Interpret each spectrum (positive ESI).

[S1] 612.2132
m/z = 58.994 int = 2
m/z = 85.029 int = 15 annotation = C4H5O2+
m/z = 88.960 int = 2
m/z = 97.029 int = 3
m/z = 108.045 int = 12
m/z = 126.055 int = 100
m/z = 127.039 int = 8 annotation = C6H7O3+
m/z = 145.050 int = 17 annotation = C6H9O4+
m/z = 288.108 int = 9 annotation = C12H18NO7+
m/z = 336.037 int = 3
m/z = 336.072 int = 4 annotation = C15H14NO8+
m/z = 336.106 int = 4
m/z = 454.334 int = 3
m/z = 612.218 int = 3 annotation = precursor
ID: Best ion formula, uncertain: C24H38NO17+. A better scan would help confirm this. Confidence 0.88. tR 113 s.

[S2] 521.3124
m/z = 245.165 int = 36 annotation = C15H21N2O+
m/z = 261.160 int = 100 annotation = C15H21N2O2+
m/z = 277.155 int = 13 annotation = C15H21N2O3+
ID: Best ion formula, uncertain: C30H41N4O4+. Confidence 0.57. tR 115 s.

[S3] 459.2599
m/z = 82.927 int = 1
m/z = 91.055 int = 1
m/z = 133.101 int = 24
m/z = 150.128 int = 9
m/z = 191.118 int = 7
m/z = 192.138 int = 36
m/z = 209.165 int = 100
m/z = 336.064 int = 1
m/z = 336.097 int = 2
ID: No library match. Tentative formulas, best first: C24H35N4O5+, score 0.25. By mass alone: 150.128 C10H16N+, 133.101 C10H13+. tR 120 s.

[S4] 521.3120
m/z = 98.097 int = 1
m/z = 245.165 int = 26 annotation = C15H21N2O+
m/z = 261.160 int = 100 annotation = C15H21N2O2+
m/z = 277.155 int = 11 annotation = C15H21N2O3+
ID: Best ion formula, uncertain: C30H41N4O4+. Confidence 0.57. tR 136 s.

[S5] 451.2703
m/z = 126.055 int = 3
m/z = 127.059 int = 1
m/z = 191.118 int = 58 annotation = C11H15N2O+
m/z = 205.134 int = 4
m/z = 206.137 int = 3
m/z = 207.140 int = 1
m/z = 245.165 int = 4
m/z = 246.168 int = 8
m/z = 247.144 int = 3
m/z = 247.171 int = 5
m/z = 261.160 int = 100 annotation = C15H21N2O2+
m/z = 451.270 int = 57 annotation = precursor
ID: Best ion formula, uncertain: C26H35N4O3+. Confidence 0.72. tR 136 s.

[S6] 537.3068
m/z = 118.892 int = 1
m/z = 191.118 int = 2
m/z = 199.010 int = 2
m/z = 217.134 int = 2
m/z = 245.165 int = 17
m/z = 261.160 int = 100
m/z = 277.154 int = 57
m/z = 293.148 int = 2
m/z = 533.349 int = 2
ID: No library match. Tentative formulas, best first: C30H41N4O5+, score 0.16. tR 136 s.

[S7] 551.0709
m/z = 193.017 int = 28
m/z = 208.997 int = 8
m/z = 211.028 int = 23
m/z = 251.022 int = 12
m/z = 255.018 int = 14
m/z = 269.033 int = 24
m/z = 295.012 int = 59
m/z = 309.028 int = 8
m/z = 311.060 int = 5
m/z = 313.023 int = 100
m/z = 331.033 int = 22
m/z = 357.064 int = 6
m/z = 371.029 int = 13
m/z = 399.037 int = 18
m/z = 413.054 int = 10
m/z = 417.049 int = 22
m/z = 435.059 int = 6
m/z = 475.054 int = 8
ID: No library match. Tentative formulas, best first: C20H25O14P2+, score 0.88. The first would be C20H24O14P2 as [M+H]+. Assuming C20H25O14P2+: fragment formulas: 475.054 C18H21O11P2+, 435.059 C16H21O10P2+, 417.049 C16H19O9P2+, 413.054 C17H19O8P2+, 399.037 C19H11O10+, 371.029 C11H17O10P2+, 357.064 C15H19O6P2+, 331.033 C9H17O9P2+, 313.023 C9H15O8P2+, 309.028 C10H15O7P2+, 295.012 C9H13O7P2+, 269.033 C8H15O6P2+, 255.018 C7H13O6P2+, 251.022 C8H13O5P2+, 211.028 C6H13O4P2+, 208.997 C2H11O7P2+, 193.017 C6H11O3P2+. tR 176 s.

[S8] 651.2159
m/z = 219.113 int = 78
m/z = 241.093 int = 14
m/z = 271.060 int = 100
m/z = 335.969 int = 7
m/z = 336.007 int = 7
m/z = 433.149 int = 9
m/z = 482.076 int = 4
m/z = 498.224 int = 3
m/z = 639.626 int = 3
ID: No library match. Tentative formulas, best first: C26H40N2O15P+, score 0.11. tR 183 s.

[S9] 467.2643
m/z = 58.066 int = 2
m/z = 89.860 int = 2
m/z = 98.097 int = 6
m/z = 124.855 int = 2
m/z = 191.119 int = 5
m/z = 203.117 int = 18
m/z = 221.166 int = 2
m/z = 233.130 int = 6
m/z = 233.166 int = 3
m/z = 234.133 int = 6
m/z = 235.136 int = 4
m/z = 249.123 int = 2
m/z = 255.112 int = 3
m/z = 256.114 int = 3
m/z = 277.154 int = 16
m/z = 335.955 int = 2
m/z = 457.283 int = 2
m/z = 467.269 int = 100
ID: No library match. No formula scored well. By mass alone: 98.097 C6H12N+, 58.066 C3H8N+. tR 203 s.

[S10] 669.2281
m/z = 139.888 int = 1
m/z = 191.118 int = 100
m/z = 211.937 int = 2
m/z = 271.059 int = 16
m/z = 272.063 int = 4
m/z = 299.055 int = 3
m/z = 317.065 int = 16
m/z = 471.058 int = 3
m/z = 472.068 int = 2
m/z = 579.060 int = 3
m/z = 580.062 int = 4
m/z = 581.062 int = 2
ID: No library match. Tentative formulas, best first: C33H37N2O13+, score 0.10. tR 206 s.

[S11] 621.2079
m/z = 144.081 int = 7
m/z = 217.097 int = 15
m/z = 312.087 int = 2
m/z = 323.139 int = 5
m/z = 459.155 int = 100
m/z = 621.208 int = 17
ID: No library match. Tentative formulas, best first: C32H33N2O11+, score 0.12. Mass differences fit C6H10O5 to 459.155. By mass alone: 144.081 C10H10N+. tR 231 s.

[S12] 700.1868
m/z = 106.029 int = 2
m/z = 124.039 int = 3
m/z = 250.070 int = 2
m/z = 268.082 int = 6 annotation = C12H14NO6+
m/z = 271.060 int = 64 annotation = C15H11O5+
m/z = 538.134 int = 100 annotation = C27H24NO11+
m/z = 700.186 int = 17 annotation = precursor
ID: Ion C33H34NO16+, likely [M+H]+ of C33H33NO16; structure open. Confidence 0.78. tR 239 s.
Candidates for C33H33NO16 [M+H]+, with the chance of each: 11% O=C(OCC1OC(Oc2ccc(-c3coc4cc(OC5OC(CO)C(O)C(O)C5O)cc(O)c4c3=O)cc2)C(O)C(O)C1O)c1cccnc1 (in silico) | 3% O=C(OCC1OC(Oc2ccc(-c3cc(=O)c4c(O)cc(OC5OC(CO)C(O)C(O)C5O)cc4o3)cc2)C(O)C(O)C1O)c1cccnc1 (in silico) | 86% not listed

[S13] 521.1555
m/z = 161.071 int = 5 annotation = C9H9N2O+
m/z = 173.071 int = 3
m/z = 185.071 int = 4
m/z = 191.118 int = 3
m/z = 203.081 int = 5 annotation = C11H11N2O2+
m/z = 221.093 int = 5 annotation = C11H13N2O3+
m/z = 223.107 int = 3
m/z = 225.123 int = 2
m/z = 233.092 int = 3
m/z = 255.065 int = 4
m/z = 283.060 int = 33 annotation = C16H11O5+
m/z = 299.055 int = 5 annotation = C16H11O6+
m/z = 443.124 int = 75 annotation = C25H19N2O6+ (C2H6O3 lost)
m/z = 467.123 int = 24 annotation = C27H19N2O6+ (3 H2O lost)
m/z = 473.134 int = 13 annotation = C26H21N2O7+ (CH4O2 lost)
m/z = 485.134 int = 18 annotation = C27H21N2O7+ (2 H2O lost)
m/z = 503.145 int = 100 annotation = C27H23N2O8+ (H2O lost)
m/z = 521.154 int = 33 annotation = precursor
ID: Ion C27H25N2O9+, likely [M+H]+ of C27H24N2O9; structure open. Confidence 0.89. tR 243 s.

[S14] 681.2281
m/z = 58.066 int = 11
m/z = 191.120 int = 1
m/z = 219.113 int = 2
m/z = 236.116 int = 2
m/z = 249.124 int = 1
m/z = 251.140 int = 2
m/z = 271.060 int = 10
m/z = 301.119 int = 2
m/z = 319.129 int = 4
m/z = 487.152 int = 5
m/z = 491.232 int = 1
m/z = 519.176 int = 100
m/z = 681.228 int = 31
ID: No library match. Tentative formulas, best first: C34H37N2O13+, score 0.08. Mass differences fit C6H10O5 to 519.176. By mass alone: 58.066 C3H8N+. tR 244 s.

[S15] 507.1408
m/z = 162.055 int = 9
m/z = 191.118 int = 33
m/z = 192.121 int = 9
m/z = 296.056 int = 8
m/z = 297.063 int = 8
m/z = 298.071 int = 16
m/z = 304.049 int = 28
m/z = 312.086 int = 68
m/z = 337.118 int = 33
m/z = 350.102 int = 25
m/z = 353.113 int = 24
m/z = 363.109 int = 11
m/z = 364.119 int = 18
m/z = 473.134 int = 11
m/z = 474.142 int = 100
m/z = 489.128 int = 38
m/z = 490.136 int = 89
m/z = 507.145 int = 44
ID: Best ion formula, uncertain: C24H25O12+. The selected precursor is its M+2 isotope peak. tR 258 s.

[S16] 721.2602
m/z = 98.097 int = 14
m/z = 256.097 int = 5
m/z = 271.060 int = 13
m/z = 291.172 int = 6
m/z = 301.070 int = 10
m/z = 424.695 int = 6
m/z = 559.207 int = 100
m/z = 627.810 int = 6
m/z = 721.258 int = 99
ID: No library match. No formula scored well. Mass differences fit C6H10O5 to 559.207. By mass alone: 98.097 C6H12N+. tR 258 s.

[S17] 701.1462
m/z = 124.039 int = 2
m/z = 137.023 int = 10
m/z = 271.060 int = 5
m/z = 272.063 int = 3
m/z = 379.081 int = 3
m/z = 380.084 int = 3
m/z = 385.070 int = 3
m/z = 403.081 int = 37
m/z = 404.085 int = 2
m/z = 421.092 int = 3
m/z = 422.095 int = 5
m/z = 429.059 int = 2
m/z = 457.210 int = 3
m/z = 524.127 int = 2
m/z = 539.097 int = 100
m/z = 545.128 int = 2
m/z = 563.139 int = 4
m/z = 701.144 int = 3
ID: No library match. Tentative formulas, best first: C31H29N2O17+, score 0.41. tR 262 s.

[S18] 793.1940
m/z = 177.055 int = 24 annotation = C10H9O3+
m/z = 461.084 int = 13 annotation = C23H18NaO9+
m/z = 479.095 int = 18 annotation = C23H20NaO10+
m/z = 491.094 int = 6 annotation = C24H20NaO10+
m/z = 497.106 int = 10
m/z = 509.107 int = 12
m/z = 545.107 int = 6
m/z = 563.117 int = 13
m/z = 581.125 int = 30 annotation = C27H26NaO13+
m/z = 599.137 int = 32 annotation = C27H28NaO14+
m/z = 643.142 int = 8
m/z = 655.143 int = 11
m/z = 673.150 int = 30 annotation = C33H30NaO14+
m/z = 703.164 int = 10
m/z = 739.163 int = 9
m/z = 757.168 int = 23
m/z = 775.184 int = 100 annotation = C37H36NaO17+ (H2O lost)
m/z = 793.193 int = 86 annotation = precursor
ID: [M+Na]+ of C37H38O18; a weak lead is Apigenin 6-C-(2-O-feruloyl)glucoside 8-C-glucoside, COc1cc(C=CC(=O)OC2C(c3c(O)c(C4OC(CO)C(O)C(O)C4O)c(O)c4c(=O)cc(-c5ccc(O)cc5)oc34)OC(CO)C(O)C2O)ccc1O or something close to it. Confidence 0.52. tR 266 s.
Candidates for C37H38O18 [M+Na]+, with the chance of each: 18% Apigenin 6-C-(2-O-feruloyl)glucoside 8-C-glucoside, COc1cc(C=CC(=O)OC2C(c3c(O)c(C4OC(CO)C(O)C(O)C4O)c(O)c4c(=O)cc(-c5ccc(O)cc5)oc34)OC(CO)C(O)C2O)ccc1O | 5% COc1cc(C=CC(=O)OC2C(c3c(O)c(C4OC(CO)C(O)C(O)C4O)c4oc(-c5ccc(O)cc5)cc(=O)c4c3O)OC(CO)C(O)C2O)ccc1O | 77% not listed

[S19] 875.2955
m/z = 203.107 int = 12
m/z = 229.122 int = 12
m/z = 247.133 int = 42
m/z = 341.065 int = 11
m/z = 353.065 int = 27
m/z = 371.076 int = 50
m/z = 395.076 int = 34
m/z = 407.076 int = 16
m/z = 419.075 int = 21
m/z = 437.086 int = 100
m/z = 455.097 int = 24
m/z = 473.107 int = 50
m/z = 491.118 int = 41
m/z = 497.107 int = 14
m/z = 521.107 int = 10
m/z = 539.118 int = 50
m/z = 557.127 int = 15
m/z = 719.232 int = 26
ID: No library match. No formula scored well. tR 269 s.

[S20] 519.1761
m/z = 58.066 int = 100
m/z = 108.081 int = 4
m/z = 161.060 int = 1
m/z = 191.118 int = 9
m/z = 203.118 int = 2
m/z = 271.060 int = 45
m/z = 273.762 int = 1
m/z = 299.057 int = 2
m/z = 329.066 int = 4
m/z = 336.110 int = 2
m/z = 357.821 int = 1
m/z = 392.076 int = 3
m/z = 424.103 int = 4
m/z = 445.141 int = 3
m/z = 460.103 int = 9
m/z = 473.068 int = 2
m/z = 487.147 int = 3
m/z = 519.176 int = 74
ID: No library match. Tentative formulas, best first: C28H27N2O8+, score 0.12. By mass alone: 58.066 C3H8N+. tR 271 s.

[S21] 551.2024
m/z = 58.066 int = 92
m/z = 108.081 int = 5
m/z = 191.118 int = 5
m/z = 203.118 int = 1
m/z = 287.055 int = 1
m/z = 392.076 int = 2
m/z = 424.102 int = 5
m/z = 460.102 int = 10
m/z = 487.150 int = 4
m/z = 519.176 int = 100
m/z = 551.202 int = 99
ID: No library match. Tentative formulas, best first: C29H31N2O9+, score 0.17. Mass differences fit CH4O to 519.176. By mass alone: 58.066 C3H8N+. tR 272 s.

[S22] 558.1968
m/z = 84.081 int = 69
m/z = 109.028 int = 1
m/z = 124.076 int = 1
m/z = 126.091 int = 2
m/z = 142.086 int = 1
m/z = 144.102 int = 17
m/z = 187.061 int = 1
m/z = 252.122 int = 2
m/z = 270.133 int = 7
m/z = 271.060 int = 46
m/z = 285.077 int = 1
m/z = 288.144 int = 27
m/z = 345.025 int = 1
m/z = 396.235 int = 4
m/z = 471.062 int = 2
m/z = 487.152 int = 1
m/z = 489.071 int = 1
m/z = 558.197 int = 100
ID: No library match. Tentative formulas, best first: C28H32NO11+, score 0.65. Assuming C28H32NO11+: fragments: 288.144 C13H22NO6+, 271.060 C15H11O5+, 270.133 C13H20NO5+, 144.102 C7H14NO2+, 84.081 C5H10N+. tR 274 s.

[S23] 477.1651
m/z = 137.023 int = 3
m/z = 164.070 int = 2
m/z = 176.070 int = 1
m/z = 191.118 int = 1
m/z = 309.123 int = 1
m/z = 311.139 int = 11 annotation = C18H19N2O3+
m/z = 312.086 int = 22 annotation = C17H14NO5+
m/z = 315.050 int = 1
m/z = 315.086 int = 13 annotation = C17H15O6+
m/z = 323.138 int = 5 annotation = C19H19N2O3+
m/z = 330.097 int = 1
m/z = 339.077 int = 2
m/z = 341.149 int = 100 annotation = C19H21N2O4+
m/z = 357.087 int = 1
m/z = 441.146 int = 1
m/z = 459.156 int = 49 annotation = C26H23N2O6+ (H2O lost)
m/z = 477.165 int = 47 annotation = precursor
ID: Ion C26H25N2O7+, likely [M+H]+ of C26H24N2O7; structure open. Confidence 0.81. tR 279 s.

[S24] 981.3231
m/z = 137.096 int = 15 annotation = C9H13O+
m/z = 161.096 int = 31 annotation = C11H13O+
m/z = 165.091 int = 49 annotation = C10H13O2+
m/z = 207.102 int = 23 annotation = C12H15O3+
m/z = 271.060 int = 19 annotation = C15H11O5+
m/z = 337.070 int = 33 annotation = C19H13O6+
m/z = 355.081 int = 54 annotation = C19H15O7+
m/z = 379.081 int = 31 annotation = C21H15O7+
m/z = 391.081 int = 17 annotation = C22H15O7+
m/z = 403.081 int = 23 annotation = C23H15O7+
m/z = 421.091 int = 100 annotation = C23H17O8+
m/z = 439.103 int = 22 annotation = C23H19O9+
m/z = 457.113 int = 70 annotation = C23H21O10+
m/z = 475.123 int = 45 annotation = C23H23O11+
m/z = 481.113 int = 17 annotation = C25H21O10+
m/z = 523.123 int = 58
m/z = 541.134 int = 15 annotation = C27H25O12+
m/z = 681.218 int = 41 annotation = C35H37O14+
ID: Ion C45H57O24+, likely [M+H]+ of C45H56O24; structure open. Confidence 0.79. tR 280 s.

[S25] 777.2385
m/z = 85.029 int = 5 annotation = C4H5O2+
m/z = 137.023 int = 7 annotation = C7H5O3+
m/z = 165.091 int = 5 annotation = C10H13O2+
m/z = 270.052 int = 46 annotation = C15H10O5+•
m/z = 271.060 int = 45 annotation = C15H11O5+
m/z = 321.038 int = 5
m/z = 339.050 int = 8 annotation = C18H11O7+
m/z = 347.053 int = 13
m/z = 388.093 int = 8
m/z = 433.093 int = 13 annotation = C24H17O8+
m/z = 450.095 int = 16 annotation = C24H18O9+•
m/z = 451.101 int = 5 annotation = C24H19O9+
m/z = 507.178 int = 5
m/z = 525.191 int = 7 annotation = C32H29O7+
m/z = 553.183 int = 5
m/z = 569.180 int = 9 annotation = C33H29O9+
m/z = 597.175 int = 74 annotation = C34H29O10+
m/z = 615.186 int = 100 annotation = C34H31O11+
ID: Best ion formula, uncertain: C40H41O16+. Confidence 0.65. tR 289 s.

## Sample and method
Organism: Thermopsis montana
MS platform: Orbitrap Fusion
Run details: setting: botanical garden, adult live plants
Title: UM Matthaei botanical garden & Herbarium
Tags: Plant peptides
